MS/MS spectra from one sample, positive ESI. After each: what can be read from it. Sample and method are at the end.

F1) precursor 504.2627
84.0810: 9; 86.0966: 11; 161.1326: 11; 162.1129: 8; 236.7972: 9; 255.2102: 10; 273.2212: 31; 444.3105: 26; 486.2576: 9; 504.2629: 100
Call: Ion formula probably C24H42NO8S+. Confidence 0.50. tR 235 s.
Assigned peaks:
  84.0810 C5H10N+
  86.0966 C5H12N+
  161.1326 C12H17+
  162.1129 C7H16NO3+
  255.2102 C19H27+
  273.2212 C19H29O+
  504.2629 C24H42NO8S+ (precursor)

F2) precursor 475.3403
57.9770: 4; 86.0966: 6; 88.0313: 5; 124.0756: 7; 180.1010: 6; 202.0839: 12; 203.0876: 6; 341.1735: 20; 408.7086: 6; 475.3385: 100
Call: Small ions: 124.0756 C7H10NO+, 86.0966 C5H12N+. Possible markers: 86.0966 (leucine or isoleucine immonium). Formula: undetermined. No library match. tR 237 s.

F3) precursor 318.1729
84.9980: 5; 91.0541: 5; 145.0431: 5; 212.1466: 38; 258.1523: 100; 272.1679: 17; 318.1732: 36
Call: Ion C15H28NO4S+, likely [M+H]+ of C15H27NO4S; structure open. Likely class: Carboxylic acids and derivatives. Confidence 0.81. tR 238 s.
Assigned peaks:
  91.0541 C7H7+
  212.1466 C12H22NS+
  258.1523 C13H24NO2S+ loss of C2H4O2
  272.1679 C14H26NO2S+ loss of CH2O2
  318.1732 C15H28NO4S+ (precursor)

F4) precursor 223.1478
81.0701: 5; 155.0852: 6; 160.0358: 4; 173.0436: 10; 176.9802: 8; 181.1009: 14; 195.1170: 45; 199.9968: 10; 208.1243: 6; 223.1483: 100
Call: Ion formula probably C17H19+. Confidence 0.56. tR 239 s.
Assigned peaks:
  81.0701 C6H9+
  155.0852 C12H11+ loss of C5H8
  181.1009 C14H13+ loss of C3H6
  195.1170 C15H15+ loss of C2H4
  208.1243 C16H16+•
  223.1483 C17H19+ (precursor)

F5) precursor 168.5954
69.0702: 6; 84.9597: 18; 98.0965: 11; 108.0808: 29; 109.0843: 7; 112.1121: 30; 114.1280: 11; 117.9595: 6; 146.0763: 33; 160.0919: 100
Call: Formula: undetermined. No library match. tR 242 s.

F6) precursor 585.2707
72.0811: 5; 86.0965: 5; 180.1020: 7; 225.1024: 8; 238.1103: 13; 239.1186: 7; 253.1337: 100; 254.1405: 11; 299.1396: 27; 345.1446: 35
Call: Ion C33H37N4O6+, likely [M+H]+ of C33H36N4O6; structure open. Likely class: Tetrapyrroles and derivatives. Confidence 0.89. tR 242 s.
Assigned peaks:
  72.0811 C4H10N+
  86.0965 C5H12N+
  180.1020 C10H14NO2+
  225.1024 C14H13N2O+
  238.1103 C15H14N2O+•
  239.1186 C15H15N2O+
  253.1337 C16H17N2O+
  254.1405 C16H18N2O+•
  299.1396 C17H19N2O3+
  345.1446 C18H21N2O5+
Chance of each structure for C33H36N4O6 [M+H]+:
  C=CC1=C(C)C(=Cc2[nH]c(Cc3[nH]c(C=C4NC(=O)C(C)=C4CCC(=O)O)c(CCC(=O)O)c3C)c(C)c2C=C)NC1=O 0.14
  C=CC1=C(C)C(=O)NC1=Cc1[nH]c(Cc2[nH]c(C=C3NC(=O)C(C)=C3CCC(=O)O)c(CCC(=O)O)c2C)c(C=C)c1C 0.07
  C=C=c1c(C)c(O)[nH]c1=Cc1[nH]c(Cc2[nH]c(C=c3[nH]c(O)c(C)c3=CCC(=O)O)c(CCC(=O)O)c2C)c(C)c1C=C 0.04
  other 0.75

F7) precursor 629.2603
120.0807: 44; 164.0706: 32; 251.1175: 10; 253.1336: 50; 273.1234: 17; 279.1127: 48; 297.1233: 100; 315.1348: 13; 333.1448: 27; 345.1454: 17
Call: Small ions: 120.0807 C8H10N+. Possible markers: 120.0807 (phenylalanine immonium). Candidate ion formulas, none certain: C34H37N4O8+ (score 0.12, explains 100%). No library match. tR 255 s.

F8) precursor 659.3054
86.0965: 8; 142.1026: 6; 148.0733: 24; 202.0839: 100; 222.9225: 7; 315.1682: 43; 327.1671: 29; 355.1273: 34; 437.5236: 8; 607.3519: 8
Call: Ion formula probably C34H44N4NaO8+. Confidence 0.57. tR 260 s.
Assigned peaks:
  86.0965 C5H12N+
  148.0733 C7H11NNaO+
  202.0839 C10H13NNaO2+
  315.1682 C16H24N2NaO3+
  355.1273 C17H20N2NaO5+

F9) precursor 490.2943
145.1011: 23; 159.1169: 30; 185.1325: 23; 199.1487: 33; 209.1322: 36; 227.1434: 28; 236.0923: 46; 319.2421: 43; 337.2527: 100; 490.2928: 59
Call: Candidate ion formulas, none certain: C31H40NO4+ (score 0.67, explains 100%). Top candidate: [M+H]+ of C31H39NO4. Assuming C31H40NO4+: peaks explained: 337.2527 C24H33O+, 319.2421 C24H31+, 236.0923 C12H14NO4+, 227.1434 C16H19O+, 209.1322 C16H17+, 199.1487 C15H19+, 185.1325 C14H17+, 159.1169 C12H15+, 145.1011 C11H13+. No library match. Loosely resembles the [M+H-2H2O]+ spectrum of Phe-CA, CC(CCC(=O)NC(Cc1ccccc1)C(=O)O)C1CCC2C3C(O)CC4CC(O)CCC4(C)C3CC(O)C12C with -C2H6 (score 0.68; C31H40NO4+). tR 268 s.

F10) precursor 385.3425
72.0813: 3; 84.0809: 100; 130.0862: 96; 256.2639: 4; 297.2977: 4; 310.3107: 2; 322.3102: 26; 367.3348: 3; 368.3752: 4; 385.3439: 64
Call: Ion C22H45N2O3+, likely [M+H]+ of C22H44N2O3; structure open. Likely class: Carboxylic acids and derivatives. Confidence 0.94. tR 271 s.
Assigned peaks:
  84.0809 C5H10N+
  130.0862 C6H12NO2+
  322.3102 C21H40NO+ loss of CH5NO2
  385.3439 C22H45N2O3+ (precursor)
Chance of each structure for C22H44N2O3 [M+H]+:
  2-amino-6-(hexadecanoylamino)hexanoic acid, CCCCCCCCCCCCCCCC(=O)NCCCCC(N)C(=O)O 0.18
  Lys-C16:0, CCCCCCCCCCCCCCCC(=O)NC(CCCCN)C(=O)O 0.12
  other 0.70

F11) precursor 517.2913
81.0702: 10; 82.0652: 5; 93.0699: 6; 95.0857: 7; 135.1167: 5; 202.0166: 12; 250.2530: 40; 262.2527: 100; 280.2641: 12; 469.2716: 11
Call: Small ions: 135.1167 C10H15+, 95.0857 C7H11+, 93.0699 C7H9+, 82.0652 C5H8N+, 81.0702 C6H9+. Formula: undetermined. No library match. tR 273 s.

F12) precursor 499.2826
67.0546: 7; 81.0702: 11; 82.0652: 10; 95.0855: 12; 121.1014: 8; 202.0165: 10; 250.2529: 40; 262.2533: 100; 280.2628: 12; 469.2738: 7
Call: Small ions: 121.1014 C9H13+, 95.0855 C7H11+, 82.0652 C5H8N+, 81.0702 C6H9+, 67.0546 C5H7+. Candidate ion formulas, none certain: C25H43N2O6S+ (score 0.14, explains 74%). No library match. tR 273 s.

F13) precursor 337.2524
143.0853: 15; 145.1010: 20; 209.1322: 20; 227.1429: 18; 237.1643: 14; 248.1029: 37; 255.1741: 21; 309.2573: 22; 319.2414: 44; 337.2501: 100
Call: Losses from the precursor: H2O to 319.2414, CO to 309.2573. Small ions: 145.1010 C11H13+, 143.0853 C11H11+. Formula: undetermined. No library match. tR 279 s.

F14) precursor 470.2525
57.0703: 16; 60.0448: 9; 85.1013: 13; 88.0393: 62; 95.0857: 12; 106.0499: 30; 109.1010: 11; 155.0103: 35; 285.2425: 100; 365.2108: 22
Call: Tentatively the lipid LPS 14:0 (C20H40NO9P, [M+H]+). Confidence 0.58. tR 287 s.
Assigned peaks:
  57.0703 C4H9+
  60.0448 C2H6NO+
  85.1013 C6H13+
  88.0393 C3H6NO2+
  95.0857 C7H11+
  106.0499 C3H8NO3+
  109.1010 C8H13+
  155.0103 C3H8O5P+
  285.2425 C17H33O3+

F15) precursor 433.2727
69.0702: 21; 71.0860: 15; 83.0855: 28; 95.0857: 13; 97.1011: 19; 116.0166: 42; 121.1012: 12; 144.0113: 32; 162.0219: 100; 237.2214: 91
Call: Ion formula probably C21H41N2O5S+. Confidence 0.69. tR 288 s.
Assigned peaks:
  69.0702 C5H9+
  71.0860 C5H11+
  83.0855 C6H11+
  95.0857 C7H11+
  97.1011 C7H13+
  116.0166 C4H6NOS+
  121.1012 C9H13+
  144.0113 C5H6NO2S+
  162.0219 C5H8NO3S+
  237.2214 C16H29O+
Chance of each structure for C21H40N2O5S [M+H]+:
  CCCCCCCCCCCCCC(O)CC(=O)NC(CS)C(=O)NCC(=O)O (in silico) 0.18
  other 0.82

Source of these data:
Organism: Homo sapiens
MS platform: Q Exactive
Study design: Pilot metabolomics of people with rheumatoid arthritis on a diet intervention. Feces, blood plasma and blood serum were sampled before (day -14), at start (day 0) and after (day +14) the diet.
Sample: treatment: Rox diet; time: day 0 of diet; clinical group: rheumatoid arthritis; material: feces
Data set: Pilot Data - Human Rheumatoid arthritis
Tags: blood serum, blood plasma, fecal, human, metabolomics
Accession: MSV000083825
